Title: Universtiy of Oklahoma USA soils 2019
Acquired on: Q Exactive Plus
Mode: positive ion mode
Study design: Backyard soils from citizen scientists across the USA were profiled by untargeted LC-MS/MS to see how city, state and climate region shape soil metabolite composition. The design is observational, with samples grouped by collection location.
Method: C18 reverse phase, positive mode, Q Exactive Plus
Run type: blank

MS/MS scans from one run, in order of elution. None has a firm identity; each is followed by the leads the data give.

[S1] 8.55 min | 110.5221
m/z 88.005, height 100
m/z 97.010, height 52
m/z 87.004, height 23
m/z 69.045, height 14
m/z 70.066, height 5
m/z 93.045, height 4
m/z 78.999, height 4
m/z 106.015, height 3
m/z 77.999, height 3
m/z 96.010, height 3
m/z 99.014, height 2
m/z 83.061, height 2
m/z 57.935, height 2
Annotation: No formula scored well. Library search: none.

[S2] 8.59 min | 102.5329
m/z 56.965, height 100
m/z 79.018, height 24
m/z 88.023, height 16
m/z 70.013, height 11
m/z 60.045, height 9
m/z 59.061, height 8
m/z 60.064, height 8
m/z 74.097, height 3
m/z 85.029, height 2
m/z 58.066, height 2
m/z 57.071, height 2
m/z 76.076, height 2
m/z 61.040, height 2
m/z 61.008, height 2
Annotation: No formula scored well. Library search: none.

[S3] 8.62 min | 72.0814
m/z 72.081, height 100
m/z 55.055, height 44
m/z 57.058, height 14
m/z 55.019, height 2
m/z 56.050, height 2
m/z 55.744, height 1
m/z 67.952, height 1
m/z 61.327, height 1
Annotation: Best ion formula, uncertain: C4H10N+.
Peak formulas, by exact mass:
55.055 = C4H7+ (NH3 lost)
72.081 = C4H10N+ (precursor)

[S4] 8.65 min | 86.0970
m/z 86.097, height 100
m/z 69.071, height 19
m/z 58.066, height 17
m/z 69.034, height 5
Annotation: C5H12N+; most likely C5H11N as [M+H]+. No structure assigned.
Peak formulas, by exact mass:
58.066 = C3H8N+ (C2H4 lost)
69.071 = C5H9+ (NH3 lost)
86.097 = C5H12N+ (precursor)
Chance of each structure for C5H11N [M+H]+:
Piperidine, C1CCNCC1: 20%
3-methylbutan-1-imine, CC(C)CC=N: 10%
2-methylbutan-1-imine, CCC(C)C=N: 4%
other: 66%

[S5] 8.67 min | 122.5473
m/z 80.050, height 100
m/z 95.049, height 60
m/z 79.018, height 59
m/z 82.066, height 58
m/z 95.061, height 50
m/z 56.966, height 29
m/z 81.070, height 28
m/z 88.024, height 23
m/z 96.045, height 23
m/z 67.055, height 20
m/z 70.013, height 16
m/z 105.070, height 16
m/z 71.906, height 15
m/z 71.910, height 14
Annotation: No formula scored well. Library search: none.

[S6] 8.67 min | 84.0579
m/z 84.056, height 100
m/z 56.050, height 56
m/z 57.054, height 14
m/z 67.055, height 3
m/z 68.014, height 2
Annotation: C3H6N3+; most likely C3H5N3 as [M+H]+. No structure assigned.

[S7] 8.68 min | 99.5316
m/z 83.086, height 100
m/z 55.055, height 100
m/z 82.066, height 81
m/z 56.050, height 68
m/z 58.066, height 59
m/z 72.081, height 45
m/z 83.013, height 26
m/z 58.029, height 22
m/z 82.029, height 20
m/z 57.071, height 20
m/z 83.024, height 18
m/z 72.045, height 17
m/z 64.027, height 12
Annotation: No formula scored well. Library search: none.

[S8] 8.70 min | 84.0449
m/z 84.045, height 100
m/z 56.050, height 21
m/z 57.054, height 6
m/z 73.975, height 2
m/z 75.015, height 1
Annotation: C4H6NO+; most likely C4H5NO as [M+H]+. No structure assigned.
Peak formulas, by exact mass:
56.050 = C3H6N+ (CO lost)
84.045 = C4H6NO+ (precursor)

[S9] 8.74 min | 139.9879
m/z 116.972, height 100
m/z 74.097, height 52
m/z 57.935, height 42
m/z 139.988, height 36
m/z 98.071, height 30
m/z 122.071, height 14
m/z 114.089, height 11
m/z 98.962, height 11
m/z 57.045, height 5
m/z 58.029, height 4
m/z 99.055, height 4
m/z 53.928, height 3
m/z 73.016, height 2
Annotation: Likely inorganic or metal-containing ion. A better scan would help confirm this.

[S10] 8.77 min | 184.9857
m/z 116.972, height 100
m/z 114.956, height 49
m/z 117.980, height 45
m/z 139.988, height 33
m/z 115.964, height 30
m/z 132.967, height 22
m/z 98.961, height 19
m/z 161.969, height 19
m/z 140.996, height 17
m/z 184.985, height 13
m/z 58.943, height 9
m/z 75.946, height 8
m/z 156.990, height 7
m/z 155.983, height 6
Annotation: Likely inorganic or metal-containing ion.

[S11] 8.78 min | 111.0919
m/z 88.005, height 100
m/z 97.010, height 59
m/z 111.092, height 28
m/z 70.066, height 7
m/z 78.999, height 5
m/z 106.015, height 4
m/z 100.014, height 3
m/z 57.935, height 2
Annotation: Ion formula C6H11N2+; adduct and structure open. A better scan would help confirm this. Much of the strong signal is not assigned to this ion.

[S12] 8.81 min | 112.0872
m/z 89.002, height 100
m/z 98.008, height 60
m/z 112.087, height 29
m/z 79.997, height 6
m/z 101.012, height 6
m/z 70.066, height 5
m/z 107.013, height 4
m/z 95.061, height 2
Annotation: C5H10N3+; most likely C5H9N3 as [M+H]+. No structure assigned. Much of the strong signal is not assigned to this ion.

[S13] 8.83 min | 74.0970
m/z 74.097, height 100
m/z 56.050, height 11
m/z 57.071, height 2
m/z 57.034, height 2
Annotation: Ion formula C4H12N+; adduct and structure open.

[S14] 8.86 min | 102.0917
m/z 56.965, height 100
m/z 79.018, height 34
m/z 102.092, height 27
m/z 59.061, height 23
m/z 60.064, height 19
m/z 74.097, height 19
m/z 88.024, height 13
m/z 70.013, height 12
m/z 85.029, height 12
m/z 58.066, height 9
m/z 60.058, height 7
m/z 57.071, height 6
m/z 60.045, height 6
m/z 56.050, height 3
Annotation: Ion formula C5H12NO+; adduct and structure open. A better scan would help confirm this. Much of the strong signal is not assigned to this ion.

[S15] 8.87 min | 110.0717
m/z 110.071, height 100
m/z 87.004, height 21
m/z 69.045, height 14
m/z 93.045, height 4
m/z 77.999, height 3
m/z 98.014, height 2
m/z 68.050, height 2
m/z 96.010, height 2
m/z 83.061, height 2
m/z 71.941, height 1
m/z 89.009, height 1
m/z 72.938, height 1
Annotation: Best ion formula, uncertain: C5H8N3+.

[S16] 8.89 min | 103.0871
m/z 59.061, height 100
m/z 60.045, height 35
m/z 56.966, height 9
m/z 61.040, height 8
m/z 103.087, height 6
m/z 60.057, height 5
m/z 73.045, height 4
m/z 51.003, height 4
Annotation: C4H11N2O+; most likely C4H10N2O as [M+H]+. No structure assigned.
Peak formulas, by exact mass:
59.061 = C2H7N2+ (C2H4O lost)
60.045 = C2H6NO+ (C2H5N lost)
103.087 = C4H11N2O+ (precursor)
Chance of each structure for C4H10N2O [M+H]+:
2,5-dimethyl-1,3,4-oxadiazolidine, CC1NNC(C)O1: 9%
3,5-dimethyl-1,2,4-oxadiazolidine, CC1NOC(C)N1: 3%
other: 88%

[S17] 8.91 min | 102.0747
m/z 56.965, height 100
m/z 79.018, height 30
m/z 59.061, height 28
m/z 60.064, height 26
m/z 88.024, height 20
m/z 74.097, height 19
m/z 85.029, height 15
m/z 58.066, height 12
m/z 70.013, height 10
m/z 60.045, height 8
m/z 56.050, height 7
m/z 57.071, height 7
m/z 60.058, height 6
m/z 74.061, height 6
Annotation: Precursor loses C2H2O to 60.064. No formula scored well. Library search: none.

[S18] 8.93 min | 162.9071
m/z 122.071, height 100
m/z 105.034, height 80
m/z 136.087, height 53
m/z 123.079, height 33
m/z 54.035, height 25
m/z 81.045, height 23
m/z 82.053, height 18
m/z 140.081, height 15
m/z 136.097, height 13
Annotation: No formula scored well. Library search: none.

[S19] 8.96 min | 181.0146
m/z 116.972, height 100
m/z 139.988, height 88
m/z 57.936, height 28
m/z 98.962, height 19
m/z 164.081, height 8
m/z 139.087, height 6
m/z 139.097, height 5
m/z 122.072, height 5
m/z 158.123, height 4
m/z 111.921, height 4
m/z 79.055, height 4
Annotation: Likely inorganic or metal-containing ion.

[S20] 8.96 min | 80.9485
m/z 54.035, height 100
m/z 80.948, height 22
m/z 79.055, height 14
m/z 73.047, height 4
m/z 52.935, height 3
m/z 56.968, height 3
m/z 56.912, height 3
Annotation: No formula scored well. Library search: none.

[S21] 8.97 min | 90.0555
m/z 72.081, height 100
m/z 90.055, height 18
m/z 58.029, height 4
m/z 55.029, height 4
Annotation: Ion formula C3H8NO2+; adduct and structure open. A better scan would help confirm this. Much of the strong signal is not assigned to this ion.

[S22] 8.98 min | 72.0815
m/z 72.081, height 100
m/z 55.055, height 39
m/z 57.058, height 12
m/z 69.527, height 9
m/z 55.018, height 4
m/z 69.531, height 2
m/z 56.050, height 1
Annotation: Best ion formula, uncertain: C4H10N+.
Peak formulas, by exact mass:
55.055 = C4H7+ (NH3 lost)
72.081 = C4H10N+ (precursor)

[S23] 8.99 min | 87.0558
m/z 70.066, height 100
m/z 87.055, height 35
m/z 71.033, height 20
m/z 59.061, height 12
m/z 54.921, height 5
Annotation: Best ion formula, uncertain: C3H7N2O+. A better scan would help confirm this.

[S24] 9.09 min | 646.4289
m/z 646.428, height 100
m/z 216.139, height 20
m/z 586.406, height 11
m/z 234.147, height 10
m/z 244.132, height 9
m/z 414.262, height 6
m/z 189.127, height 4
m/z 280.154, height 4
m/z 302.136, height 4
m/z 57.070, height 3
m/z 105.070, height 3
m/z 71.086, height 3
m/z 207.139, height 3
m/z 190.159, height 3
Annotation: Best ion formula, uncertain: C35H61NNaO8+. A better scan would help confirm this.
Peak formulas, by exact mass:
57.070 = C4H9+
71.086 = C5H11+
105.070 = C8H9+
190.159 = C13H20N+
207.139 = C13H19O2+
216.139 = C14H18NO+
234.147 = C12H21NNaO2+
302.136 = C15H21NNaO4+
414.262 = C23H37NNaO4+
586.406 = C33H57NNaO6+ (C2H4O2 lost)
646.428 = C35H61NNaO8+ (precursor)

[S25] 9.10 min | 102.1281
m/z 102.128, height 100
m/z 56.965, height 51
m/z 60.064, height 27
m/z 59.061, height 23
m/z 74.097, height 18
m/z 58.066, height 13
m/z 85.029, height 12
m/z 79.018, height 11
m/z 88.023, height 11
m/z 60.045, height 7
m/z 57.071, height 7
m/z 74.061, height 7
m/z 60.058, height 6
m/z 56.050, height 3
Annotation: Best ion formula, uncertain: C6H16N+.

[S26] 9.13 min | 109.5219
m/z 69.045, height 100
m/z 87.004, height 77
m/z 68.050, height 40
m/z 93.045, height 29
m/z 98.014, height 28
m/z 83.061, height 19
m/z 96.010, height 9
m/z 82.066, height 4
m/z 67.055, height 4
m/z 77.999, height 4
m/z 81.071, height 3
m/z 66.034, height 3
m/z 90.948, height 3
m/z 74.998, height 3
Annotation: No formula scored well. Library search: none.

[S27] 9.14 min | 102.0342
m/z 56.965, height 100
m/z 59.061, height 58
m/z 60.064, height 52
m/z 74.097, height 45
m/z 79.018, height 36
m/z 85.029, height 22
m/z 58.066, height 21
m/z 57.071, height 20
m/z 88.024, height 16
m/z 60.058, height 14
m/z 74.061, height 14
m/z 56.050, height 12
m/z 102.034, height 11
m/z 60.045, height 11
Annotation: No formula scored well. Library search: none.

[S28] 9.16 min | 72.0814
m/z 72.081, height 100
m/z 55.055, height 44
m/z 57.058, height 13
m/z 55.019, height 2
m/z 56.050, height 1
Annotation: Best ion formula, uncertain: C4H10N+.
Peak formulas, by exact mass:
55.055 = C4H7+ (NH3 lost)
72.081 = C4H10N+ (precursor)

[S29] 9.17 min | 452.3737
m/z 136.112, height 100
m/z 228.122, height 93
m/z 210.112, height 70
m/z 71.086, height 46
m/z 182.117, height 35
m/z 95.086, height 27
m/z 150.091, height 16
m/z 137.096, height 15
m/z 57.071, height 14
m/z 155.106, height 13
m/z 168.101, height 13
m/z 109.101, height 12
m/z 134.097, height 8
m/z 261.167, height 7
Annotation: Best ion formula, uncertain: C27H50NO4+. Likely class: Fatty Acyls.
Peak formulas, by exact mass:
57.071 = C4H9+
71.086 = C5H11+
95.086 = C7H11+
109.101 = C8H13+
134.097 = C9H12N+
136.112 = C9H14N+
137.096 = C9H13O+
150.091 = C9H12NO+
155.106 = C9H15O2+
168.101 = C9H14NO2+
182.117 = C10H16NO2+
210.112 = C11H16NO3+
228.122 = C11H18NO4+
